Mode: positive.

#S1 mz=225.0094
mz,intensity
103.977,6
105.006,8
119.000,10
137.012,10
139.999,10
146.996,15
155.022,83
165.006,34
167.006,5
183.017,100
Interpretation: Best ion formula, uncertain: C7H10KN2O2S+. This spectrum alone may not be enough to confirm it. Elutes at 25 s.

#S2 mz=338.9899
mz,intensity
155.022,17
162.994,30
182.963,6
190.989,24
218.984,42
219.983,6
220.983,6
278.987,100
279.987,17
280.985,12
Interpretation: Likely inorganic or metal-containing ion. Estimated probability 0.80. Elutes at 26 s.

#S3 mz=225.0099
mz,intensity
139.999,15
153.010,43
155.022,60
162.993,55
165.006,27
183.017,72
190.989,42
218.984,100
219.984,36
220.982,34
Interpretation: Best ion formula, uncertain: C7H10KN2O2S+. This scan alone may not settle the call. Much of the strong signal is not assigned to this ion. Elutes at 28 s.

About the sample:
Acquired on: ESI-qQTOF Impact II
Method: positive mode UPLC-MS/MS
Extract: ethyl acetate crude extract
Run type: medium control
Medium: A1 medium
Study: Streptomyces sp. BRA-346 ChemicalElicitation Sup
Keywords: Marine Bacteria, Chemical Elicitation, Epoxyketone peptides, Proteasome inhibitors, Metabolomics, NP3_MS_Workflow
Repository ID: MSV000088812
